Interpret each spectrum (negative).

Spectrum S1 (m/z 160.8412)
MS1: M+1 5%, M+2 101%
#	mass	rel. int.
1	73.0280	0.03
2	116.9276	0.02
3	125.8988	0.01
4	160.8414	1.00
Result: Likely inorganic or metal-containing ion. A better scan would help confirm this. (p = 0.78). Retention 31 s. Collision energy 30.

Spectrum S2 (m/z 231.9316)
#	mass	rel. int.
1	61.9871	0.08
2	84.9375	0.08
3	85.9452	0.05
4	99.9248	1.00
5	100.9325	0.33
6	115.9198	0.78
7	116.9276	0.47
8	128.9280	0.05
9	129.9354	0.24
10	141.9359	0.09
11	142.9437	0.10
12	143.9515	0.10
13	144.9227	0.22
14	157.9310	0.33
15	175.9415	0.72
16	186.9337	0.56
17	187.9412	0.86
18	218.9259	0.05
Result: Likely inorganic or metal-containing ion. (p = 0.80). Retention 34 s. Collision energy 30.

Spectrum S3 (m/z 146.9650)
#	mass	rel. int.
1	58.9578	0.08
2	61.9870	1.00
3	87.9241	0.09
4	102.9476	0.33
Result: Likely inorganic or metal-containing ion. A better scan would help confirm this. (p = 0.72) The spectrum may be mixed. Retention 32 s. Collision energy 30.

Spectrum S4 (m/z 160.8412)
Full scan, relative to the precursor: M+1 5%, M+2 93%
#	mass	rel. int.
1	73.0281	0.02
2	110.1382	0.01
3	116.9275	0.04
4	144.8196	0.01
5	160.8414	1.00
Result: Likely inorganic or metal-containing ion. A better scan would help confirm this. (p = 0.78). Retention 34 s. Collision energy 30.

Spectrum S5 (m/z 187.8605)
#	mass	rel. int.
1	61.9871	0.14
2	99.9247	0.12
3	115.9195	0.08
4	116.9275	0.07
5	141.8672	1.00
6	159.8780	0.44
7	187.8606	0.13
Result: Likely inorganic or metal-containing ion. (p = 0.80). Retention 33 s. Collision energy 30.

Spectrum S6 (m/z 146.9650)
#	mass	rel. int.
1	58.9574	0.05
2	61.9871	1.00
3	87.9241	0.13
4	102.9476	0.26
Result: Likely inorganic or metal-containing ion. A better scan would help confirm this. (p = 0.72). Retention 35 s. Collision energy 30.

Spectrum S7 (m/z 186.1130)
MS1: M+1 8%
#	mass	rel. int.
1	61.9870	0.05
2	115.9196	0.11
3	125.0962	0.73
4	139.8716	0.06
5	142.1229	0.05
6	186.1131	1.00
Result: Tentatively 9-amino-9-oxononanoic acid, NC(=O)CCCCCCCC(=O)O (C9H17NO3, [M-H]-). (p = 0.59). Retention 33 s. Collision energy 30.
Annotated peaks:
- m/z 186.1131 C9H16NO3- (precursor)
- m/z 142.1229 C8H16NO-
- m/z 125.0962 C8H13O-
Chance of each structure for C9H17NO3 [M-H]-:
- 9-amino-9-oxononanoic acid, NC(=O)CCCCCCCC(=O)O 0.59
- 3-(2-amino-2-oxoethyl)-5-methylhexanoic acid, CC(C)CC(CC(N)=O)CC(=O)O 0.04
- none of these 0.37

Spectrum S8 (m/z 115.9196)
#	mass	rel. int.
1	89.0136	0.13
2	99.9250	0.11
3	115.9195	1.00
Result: Likely inorganic or metal-containing ion. A better scan would help confirm this. (p = 0.78). Retention 36 s. Collision energy 30.

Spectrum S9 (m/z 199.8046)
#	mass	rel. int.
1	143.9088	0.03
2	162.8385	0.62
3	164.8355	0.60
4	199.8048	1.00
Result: Likely inorganic or metal-containing ion. A better scan would help confirm this. (p = 0.78). Retention 34 s. Collision energy 30.

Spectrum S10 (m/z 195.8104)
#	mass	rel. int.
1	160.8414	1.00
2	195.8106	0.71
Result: Likely inorganic or metal-containing ion. (p = 0.80). Retention 33 s. Collision energy 30.

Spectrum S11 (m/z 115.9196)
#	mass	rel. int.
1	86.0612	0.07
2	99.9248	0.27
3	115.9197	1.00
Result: Likely inorganic or metal-containing ion. (p = 0.80). Retention 33 s. Collision energy 30.

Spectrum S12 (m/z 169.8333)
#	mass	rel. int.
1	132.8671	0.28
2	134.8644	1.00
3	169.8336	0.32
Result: Likely inorganic or metal-containing ion. (p = 0.80). Retention 32 s. Collision energy 30.

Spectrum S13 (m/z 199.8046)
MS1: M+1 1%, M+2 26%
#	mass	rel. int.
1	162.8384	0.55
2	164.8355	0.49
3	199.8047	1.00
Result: Likely inorganic or metal-containing ion. A better scan would help confirm this. (p = 0.78). Retention 31 s. Collision energy 30.

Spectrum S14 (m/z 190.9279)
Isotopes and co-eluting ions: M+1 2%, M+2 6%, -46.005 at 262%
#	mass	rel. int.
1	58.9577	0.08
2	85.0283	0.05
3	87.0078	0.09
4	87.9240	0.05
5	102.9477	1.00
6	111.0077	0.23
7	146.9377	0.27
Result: Likely inorganic or metal-containing ion. (p = 0.80). Retention 34 s. Collision energy 30.

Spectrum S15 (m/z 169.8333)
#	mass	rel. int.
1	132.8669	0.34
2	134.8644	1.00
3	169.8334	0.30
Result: Likely inorganic or metal-containing ion. (p = 0.80). Retention 36 s. Collision energy 30.

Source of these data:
Sample origin: Arabidopsis thaliana
Mass spectrometer: Thermo Q Exactive HF hybrid Orbitrap
Method: HILIC amide, negative mode
Material: plant tissue
Title: Arabidopsis Nit1 knockout metabolomics
